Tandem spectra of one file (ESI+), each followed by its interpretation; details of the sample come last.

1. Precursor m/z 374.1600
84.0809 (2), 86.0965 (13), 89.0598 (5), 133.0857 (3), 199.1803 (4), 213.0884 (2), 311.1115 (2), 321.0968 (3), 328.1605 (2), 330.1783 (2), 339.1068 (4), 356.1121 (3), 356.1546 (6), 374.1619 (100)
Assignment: Small ions: 89.0598 C4H9O2+, 86.0965 C5H12N+, 84.0809 C5H10N+. Retention time: 3.2 min.

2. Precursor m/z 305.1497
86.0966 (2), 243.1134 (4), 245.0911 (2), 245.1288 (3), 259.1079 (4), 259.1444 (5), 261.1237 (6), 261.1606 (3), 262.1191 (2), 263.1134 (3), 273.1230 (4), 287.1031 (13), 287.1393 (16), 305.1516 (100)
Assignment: Precursor loses H2O to 287.1393, CH4O to 273.1230, CH2O2 to 259.1444, C2H6O to 259.1079. Small ions: 86.0966 C5H12N+. Retention time: 3.2 min.

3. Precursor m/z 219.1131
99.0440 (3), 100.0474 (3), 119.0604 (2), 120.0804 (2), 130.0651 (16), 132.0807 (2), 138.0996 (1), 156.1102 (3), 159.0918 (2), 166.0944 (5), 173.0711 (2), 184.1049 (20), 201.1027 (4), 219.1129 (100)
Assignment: Ion C12H15N2O2+, likely [M+H]+ of C12H14N2O2; structure open. Retention time: 3.2 min.

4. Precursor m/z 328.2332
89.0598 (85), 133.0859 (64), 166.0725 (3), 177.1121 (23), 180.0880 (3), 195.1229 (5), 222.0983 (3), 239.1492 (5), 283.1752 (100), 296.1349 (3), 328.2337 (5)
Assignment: Tentatively CCOCCOCCOCCOCCOCCOCCO (C14H30O7, [M+NH4]+). Retention time: 2.9 min.
Peak assignments: 328.2337 C14H34NO7+ precursor; 283.1752 C12H27O7+ loss of C2H7N; 239.1492 C10H23O6+ loss of C4H11NO; 195.1229 C8H19O5+ loss of C6H15NO2; 177.1121 C8H17O4+ loss of C6H17NO3; 89.0598 C4H9O2+
Ranked candidates for C14H30O7 [M+NH4]+: CCOCCOCCOCCOCCOCCOCCO (0.63); none of these (0.37)

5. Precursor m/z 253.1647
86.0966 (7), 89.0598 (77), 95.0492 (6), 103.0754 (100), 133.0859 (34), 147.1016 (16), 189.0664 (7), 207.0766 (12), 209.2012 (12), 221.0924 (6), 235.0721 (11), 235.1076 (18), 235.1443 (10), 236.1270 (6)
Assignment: Small ions: 147.1016 C7H15O3+, 103.0754 C5H11O2+, 89.0598 C4H9O2+, 86.0966 C5H12N+. Candidate ion formulas, none certain: C11H25O6+ (46% of fragment height). Retention time: 3.3 min.

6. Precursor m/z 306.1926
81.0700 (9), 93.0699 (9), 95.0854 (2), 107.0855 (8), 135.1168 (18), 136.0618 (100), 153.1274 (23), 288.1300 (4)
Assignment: Best ion formula, uncertain: C14H28NO6+. The call may need more than this one scan. Retention time: 2.8 min.

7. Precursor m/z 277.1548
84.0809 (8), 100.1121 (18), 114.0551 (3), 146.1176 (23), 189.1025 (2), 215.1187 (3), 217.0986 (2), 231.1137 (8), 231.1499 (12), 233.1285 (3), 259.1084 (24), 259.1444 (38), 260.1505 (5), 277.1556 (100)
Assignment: The ion is C15H21N2O3+. This scan alone may not settle the call. Retention time: 3.2 min.
Peak assignments: 277.1556 C15H21N2O3+ precursor; 259.1444 C15H19N2O2+ loss of H2O; 233.1285 C13H17N2O2+ loss of C2H4O; 231.1499 C14H19N2O+ loss of CH2O2; 231.1137 C13H15N2O2+ loss of C2H6O; 215.1187 C13H15N2O+ loss of C2H6O2; 189.1025 C11H13N2O+ loss of C4H8O2; 146.1176 C7H16NO2+ loss of C8H5NO; 114.0551 C5H8NO2+ loss of C10H13NO; 100.1121 C6H14N+ loss of C9H7NO3; 84.0809 C5H10N+ loss of C10H11NO3

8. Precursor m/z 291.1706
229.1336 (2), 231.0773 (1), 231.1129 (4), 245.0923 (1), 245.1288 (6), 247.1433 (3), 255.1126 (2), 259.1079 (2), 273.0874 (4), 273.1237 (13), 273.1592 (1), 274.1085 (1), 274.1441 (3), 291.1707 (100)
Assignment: Best ion formula, uncertain: C16H23N2O3+. The call may need more than this one scan. Retention time: 3.2 min.

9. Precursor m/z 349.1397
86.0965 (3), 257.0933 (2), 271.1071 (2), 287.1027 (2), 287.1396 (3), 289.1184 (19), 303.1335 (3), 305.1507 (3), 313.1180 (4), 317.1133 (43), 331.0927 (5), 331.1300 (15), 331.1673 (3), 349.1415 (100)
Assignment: Precursor loses H2O to 331.1300, CH4O to 317.1133, C2H4O2 to 289.1184. Small ions: 86.0965 C5H12N+. Retention time: 2.7 min.

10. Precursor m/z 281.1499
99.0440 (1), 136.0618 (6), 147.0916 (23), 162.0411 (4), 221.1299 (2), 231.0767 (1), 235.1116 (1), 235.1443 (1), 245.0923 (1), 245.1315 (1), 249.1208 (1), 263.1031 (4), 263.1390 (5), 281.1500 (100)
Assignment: Best ion formula, uncertain: C14H21N2O4+. Retention time: 3.0 min.
Peak assignments: 281.1500 C14H21N2O4+ precursor; 263.1390 C14H19N2O3+ loss of H2O; 235.1443 C13H19N2O2+ loss of CH2O2; 147.0916 C9H11N2+ loss of C5H10O4; 99.0440 C5H7O2+ loss of C9H14N2O2

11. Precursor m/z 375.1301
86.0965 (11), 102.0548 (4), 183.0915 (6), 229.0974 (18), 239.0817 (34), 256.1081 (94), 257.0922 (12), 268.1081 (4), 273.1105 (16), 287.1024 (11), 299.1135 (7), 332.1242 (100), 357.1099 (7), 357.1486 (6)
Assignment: Precursor loses HNCO to 332.1242. Candidate ion formulas, none certain: C17H19N4O6+ (87% of fragment height). If right, neutral C17H18N4O6, [M+H]+. Assuming C17H19N4O6+: peaks explained: 332.1242 C16H18N3O5+, 299.1135 C15H15N4O3+, 287.1024 C15H15N2O4+, 268.1081 C15H14N3O2+, 257.0922 C14H13N2O3+, 256.1081 C14H14N3O2+, 239.0817 C14H11N2O2+, 229.0974 C13H13N2O2+, 183.0915 C12H11N2+, 86.0965 C5H12N+. Retention time: 2.6 min.

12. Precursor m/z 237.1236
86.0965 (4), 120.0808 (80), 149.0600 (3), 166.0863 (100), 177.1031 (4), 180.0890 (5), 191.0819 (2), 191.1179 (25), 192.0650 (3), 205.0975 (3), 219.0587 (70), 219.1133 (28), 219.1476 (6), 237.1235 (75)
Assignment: Tentatively Ala-phe, CC(N)C(=O)NC(Cc1ccccc1)C(=O)O or a related isomer (C12H16N2O3, [M+H]+). Retention time: 2.9 min.
Peak assignments: 237.1235 C12H17N2O3+ precursor; 219.1133 C12H15N2O2+ loss of H2O; 191.1179 C11H15N2O+ loss of CH2O2; 166.0863 C9H12NO2+ loss of C3H5NO; 120.0808 C8H10N+ loss of C4H7NO3; 86.0965 C5H12N+ loss of C7H5NO3

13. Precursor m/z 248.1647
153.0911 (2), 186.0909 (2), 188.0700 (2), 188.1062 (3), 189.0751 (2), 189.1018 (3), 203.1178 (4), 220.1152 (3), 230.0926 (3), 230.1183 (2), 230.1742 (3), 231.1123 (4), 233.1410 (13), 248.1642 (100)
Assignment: Best ion formula, uncertain: C15H22NO2+. Retention time: 3.2 min.

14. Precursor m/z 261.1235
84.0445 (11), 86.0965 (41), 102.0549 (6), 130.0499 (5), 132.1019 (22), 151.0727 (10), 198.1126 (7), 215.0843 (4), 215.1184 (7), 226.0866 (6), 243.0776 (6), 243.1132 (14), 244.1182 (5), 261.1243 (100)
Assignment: The ion is C14H17N2O3+. This scan alone may not settle the call. Retention time: 2.7 min.
Peak assignments: 261.1243 C14H17N2O3+ precursor; 243.1132 C14H15N2O2+ loss of H2O; 226.0866 C14H12NO2+ loss of H2O + NH3; 215.1184 C13H15N2O+ loss of CH2O2; 130.0499 C5H8NO3+ loss of C9H9N; 102.0549 C4H8NO2+ loss of C10H9NO; 86.0965 C5H12N+ loss of C9H5NO3; 84.0445 C4H6NO+ loss of C10H11NO2

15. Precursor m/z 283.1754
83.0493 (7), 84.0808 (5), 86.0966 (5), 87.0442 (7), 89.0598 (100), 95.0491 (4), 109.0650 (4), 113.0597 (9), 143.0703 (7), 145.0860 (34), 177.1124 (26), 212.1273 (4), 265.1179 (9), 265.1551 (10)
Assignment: Candidate ion formulas, none certain: C12H27O7+ (66% of fragment height). If right, neutral C12H26O7, [M+H]+. Assuming C12H27O7+: main product ions: 177.1124 C8H17O4+, 143.0703 C7H11O3+, 113.0597 C6H9O2+, 109.0650 C7H9O+, 95.0491 C6H7O+, 89.0598 C4H9O2+, 87.0442 C4H7O2+, 83.0493 C5H7O+. Retention time: 2.8 min.

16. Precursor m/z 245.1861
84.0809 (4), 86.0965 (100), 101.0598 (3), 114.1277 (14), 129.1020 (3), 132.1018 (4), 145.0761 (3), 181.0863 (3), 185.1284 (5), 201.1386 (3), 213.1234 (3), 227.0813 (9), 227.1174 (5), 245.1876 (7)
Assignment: Ion C12H25N2O3+, likely [M+H]+ of C12H24N2O3; structure open. Class: Carboxylic acids and derivatives. Retention time: 3.4 min.
Peak assignments: 245.1876 C12H25N2O3+ precursor; 185.1284 C9H17N2O2+ loss of C3H8O; 132.1018 C6H14NO2+ loss of C6H11NO; 114.1277 C7H16N+ loss of C5H9NO3; 86.0965 C5H12N+ loss of C7H13NO3
Ranked candidates for C12H24N2O3 [M+H]+: Leucylleucine, CC(C)CC(N)C(=O)NC(CC(C)C)C(=O)O (0.30); H-Leu-Ile-OH, CCC(C)C(NC(=O)C(N)CC(C)C)C(=O)O (0.04); H-Ile-Leu-OH, CCC(C)C(N)C(=O)NC(CC(C)C)C(=O)O (0.03); none of these (0.63)

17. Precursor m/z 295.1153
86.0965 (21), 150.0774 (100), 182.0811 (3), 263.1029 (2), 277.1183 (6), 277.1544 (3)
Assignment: Best ion formula, uncertain: C11H15N6O4+. Retention time: 3.1 min.
Peak assignments: 150.0774 C6H8N5+ loss of C5H7NO4; 86.0965 C5H12N+
Ranked candidates for C11H14N6O4 [M+H]+: CNc1ncnc2c1ncn2C1OC(C(=O)O)C(N)C1O (0.17); CC(O)C(NC(=O)N(C)c1ncnc2nc[nH]c12)C(=O)O (0.04); none of these (0.79)

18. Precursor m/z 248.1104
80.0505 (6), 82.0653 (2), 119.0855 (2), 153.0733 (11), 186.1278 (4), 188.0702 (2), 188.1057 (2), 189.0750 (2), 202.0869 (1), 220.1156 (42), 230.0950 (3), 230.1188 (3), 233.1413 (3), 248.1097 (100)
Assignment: Precursor loses CO to 220.1156. Candidate ion formulas, none certain: C14H18NOS+ (49% of fragment height). If right, neutral C14H17NOS, [M+H]+. Assuming C14H18NOS+: main product ions: 220.1156 C13H18NS+, 186.1278 C13H16N+, 153.0733 C9H13S+, 119.0855 C9H11+, 82.0653 C5H8N+. Retention time: 3.1 min.

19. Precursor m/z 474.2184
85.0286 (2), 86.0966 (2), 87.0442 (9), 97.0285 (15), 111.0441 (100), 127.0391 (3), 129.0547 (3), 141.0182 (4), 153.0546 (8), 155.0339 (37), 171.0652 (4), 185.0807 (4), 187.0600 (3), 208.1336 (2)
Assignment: Ion C18H36NO13+, likely [M+NH4]+ of C18H32O13; structure open. Retention time: 2.8 min.
Peak assignments: 185.0807 C9H13O4+; 171.0652 C8H11O4+; 155.0339 C7H7O4+; 153.0546 C8H9O3+; 111.0441 C6H7O2+; 97.0285 C5H5O2+; 87.0442 C4H7O2+

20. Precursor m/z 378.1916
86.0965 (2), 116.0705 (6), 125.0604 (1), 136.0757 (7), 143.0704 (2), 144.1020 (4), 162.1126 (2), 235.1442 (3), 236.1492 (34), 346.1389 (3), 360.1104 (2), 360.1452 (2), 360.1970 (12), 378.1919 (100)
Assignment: Small ions: 144.1020 C7H14NO2+, 143.0704 C7H11O3+, 136.0757 C8H10NO+, 116.0705 C5H10NO2+, 86.0965 C5H12N+. Retention time: 3.1 min.

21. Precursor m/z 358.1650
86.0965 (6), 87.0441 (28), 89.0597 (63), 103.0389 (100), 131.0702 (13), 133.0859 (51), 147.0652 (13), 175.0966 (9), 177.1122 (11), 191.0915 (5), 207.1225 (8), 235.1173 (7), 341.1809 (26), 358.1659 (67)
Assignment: Candidate ion formulas, none certain: C20H24NO5+ (84% of fragment height). Assuming C20H24NO5+: assigned ions: 191.0915 C8H15O5+, 175.0966 C8H15O4+, 147.0652 C6H11O4+, 131.0702 C6H11O3+, 103.0389 C4H7O3+, 87.0441 C4H7O2+, 86.0965 C5H12N+. Retention time: 3.4 min.

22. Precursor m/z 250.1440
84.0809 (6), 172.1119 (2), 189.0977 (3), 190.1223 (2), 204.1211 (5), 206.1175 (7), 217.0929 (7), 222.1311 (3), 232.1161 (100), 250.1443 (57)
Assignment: The ion is C14H20NO3+. This ion alone may not settle the call. Retention time: 3.1 min.

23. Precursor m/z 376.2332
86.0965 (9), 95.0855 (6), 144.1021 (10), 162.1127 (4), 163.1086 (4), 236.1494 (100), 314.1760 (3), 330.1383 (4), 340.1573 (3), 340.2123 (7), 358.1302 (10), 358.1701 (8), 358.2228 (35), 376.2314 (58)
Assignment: A weak lead: LDGTS 8:1;O, C18H33NO7, [M+H]+. Retention time: 3.4 min.
Peak assignments: 376.2314 C18H34NO7+ precursor; 358.2228 C18H32NO6+ loss of H2O; 340.2123 C18H30NO5+ loss of 2 H2O; 236.1494 C10H22NO5+ loss of C8H12O2; 162.1127 C7H16NO3+; 144.1021 C7H14NO2+; 95.0855 C7H11+; 86.0965 C5H12N+

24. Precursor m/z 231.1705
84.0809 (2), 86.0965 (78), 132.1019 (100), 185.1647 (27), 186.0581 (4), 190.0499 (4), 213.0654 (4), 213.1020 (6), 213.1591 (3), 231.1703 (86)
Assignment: Ion C11H23N2O3+, likely [M+H]+ of C11H22N2O3; structure open. Retention time: 2.9 min.
Peak assignments: 231.1703 C11H23N2O3+ precursor; 185.1647 C10H21N2O+ loss of CH2O2; 132.1019 C6H14NO2+ loss of C5H9NO; 86.0965 C5H12N+ loss of C6H11NO3
Ranked candidates for C11H22N2O3 [M+H]+: Valylleucine, CC(C)CC(NC(=O)C(N)C(C)C)C(=O)O (0.25); ValylIsoleucine, CCC(C)C(NC(=O)C(N)C(C)C)C(=O)O (0.11); Leucylvaline, CC(C)CC(N)C(=O)NC(C(=O)O)C(C)C (0.04); none of these (0.60)

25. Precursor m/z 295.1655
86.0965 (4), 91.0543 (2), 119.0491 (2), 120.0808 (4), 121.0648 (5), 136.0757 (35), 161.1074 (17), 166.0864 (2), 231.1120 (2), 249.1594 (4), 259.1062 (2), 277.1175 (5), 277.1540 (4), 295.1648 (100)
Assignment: Tentatively H-Tyr-Leu-OH, CC(C)CC(NC(=O)C(N)Cc1ccc(O)cc1)C(=O)O or a related isomer (C15H22N2O4, [M+H]+). Class: Carboxylic acids and derivatives. Retention time: 3.2 min.
Peak assignments: 295.1648 C15H23N2O4+ precursor; 277.1540 C15H21N2O3+ loss of H2O; 249.1594 C14H21N2O2+ loss of CH2O2; 231.1120 C13H15N2O2+ loss of C2H8O2; 166.0864 C9H12NO2+ loss of C6H11NO2; 161.1074 C10H13N2+ loss of C5H10O4; 136.0757 C8H10NO+ loss of C7H13NO3; 121.0648 C8H9O+ loss of C7H14N2O3; 120.0808 C8H10N+ loss of C7H13NO4; 119.0491 C8H7O+ loss of C7H16N2O3; 91.0543 C7H7+; 86.0965 C5H12N+
Ranked candidates for C15H22N2O4 [M+H]+: H-Tyr-Leu-OH, CC(C)CC(NC(=O)C(N)Cc1ccc(O)cc1)C(=O)O (0.07); H-Tyr-Ile-OH, CCC(C)C(NC(=O)C(N)Cc1ccc(O)cc1)C(=O)O (0.05); none of these (0.88)

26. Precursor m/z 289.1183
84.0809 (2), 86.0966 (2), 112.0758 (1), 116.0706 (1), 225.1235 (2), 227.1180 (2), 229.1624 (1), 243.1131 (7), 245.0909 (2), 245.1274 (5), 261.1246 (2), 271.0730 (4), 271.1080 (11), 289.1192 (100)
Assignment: Ion C15H17N2O4+, likely [M+H]+ of C15H16N2O4; structure open. Retention time: 2.7 min.
Peak assignments: 289.1192 C15H17N2O4+ precursor; 271.1080 C15H15N2O3+ loss of H2O; 243.1131 C14H15N2O2+ loss of CH2O2; 227.1180 C14H15N2O+ loss of CH2O3; 116.0706 C5H10NO2+ loss of C10H7NO2; 112.0758 C6H10NO+ loss of C9H7NO3; 86.0966 C5H12N+; 84.0809 C5H10N+
Ranked candidates for C15H16N2O4 [M+H]+: Apaziquone, Cn1c(C=CCO)c(CO)c2c1C(=O)C=C(N1CC1)C2=O (0.42); none of these (0.58)

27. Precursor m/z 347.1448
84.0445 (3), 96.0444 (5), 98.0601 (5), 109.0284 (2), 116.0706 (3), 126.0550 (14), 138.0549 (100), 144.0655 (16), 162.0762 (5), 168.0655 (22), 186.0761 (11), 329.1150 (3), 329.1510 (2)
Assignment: Tentatively (NAM)-A, CC(=O)NC1C(O)OC(CO)C(O)C1OC(C)C(=O)NC(C)C(=O)O (C14H24N2O9, [M+H-H2O]+). Class: Organooxygen compounds. Retention time: 2.6 min.
Peak assignments: 186.0761 C8H12NO4+ loss of C6H11NO4; 168.0655 C8H10NO3+ loss of C6H13NO5; 162.0762 C6H12NO4+ loss of C8H11NO4; 144.0655 C6H10NO3+; 138.0549 C7H8NO2+; 126.0550 C6H8NO2+; 98.0601 C5H8NO+; 96.0444 C5H6NO+
Ranked candidates for C14H24N2O9 [M+H-H2O]+: (NAM)-A, CC(=O)NC1C(O)OC(CO)C(O)C1OC(C)C(=O)NC(C)C(=O)O (0.51); none of these (0.49)

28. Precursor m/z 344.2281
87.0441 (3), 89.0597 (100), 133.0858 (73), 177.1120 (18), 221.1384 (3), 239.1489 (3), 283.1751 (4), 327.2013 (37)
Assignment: [M+NH4]+ of C14H30O8, probably heptaethylene glycol, OCCOCCOCCOCCOCCOCCOCCO. Retention time: 3.3 min.
Peak assignments: 327.2013 C14H31O8+ loss of NH3; 177.1120 C8H17O4+ loss of C6H17NO4; 89.0597 C4H9O2+
Ranked candidates for C14H30O8 [M+NH4]+: heptaethylene glycol, OCCOCCOCCOCCOCCOCCOCCO (0.80); none of these (0.20)

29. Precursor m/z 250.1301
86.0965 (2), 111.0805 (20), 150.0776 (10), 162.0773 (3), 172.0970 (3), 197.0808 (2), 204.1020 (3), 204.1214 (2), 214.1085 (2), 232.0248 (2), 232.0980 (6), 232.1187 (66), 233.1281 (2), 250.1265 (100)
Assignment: Precursor loses H2O to 232.1187. Candidate ion formulas, none certain: C11H16N5O2+ (59% of fragment height). If right, neutral C11H15N5O2, [M+H]+. Assuming C11H16N5O2+: assigned ions: 232.1187 C11H14N5O+, 162.0773 C7H8N5+, 150.0776 C6H8N5+, 111.0805 C7H11O+. Retention time: 2.7 min.

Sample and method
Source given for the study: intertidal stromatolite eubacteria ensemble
Mass spectrometer: Q Exactive
Preparation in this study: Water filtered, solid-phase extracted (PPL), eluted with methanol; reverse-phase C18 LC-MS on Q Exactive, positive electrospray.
Site: S7
Material: pool water (dissolved organic matter)
Method: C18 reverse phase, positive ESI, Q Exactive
Setting: stromatolite barrage pool
Study: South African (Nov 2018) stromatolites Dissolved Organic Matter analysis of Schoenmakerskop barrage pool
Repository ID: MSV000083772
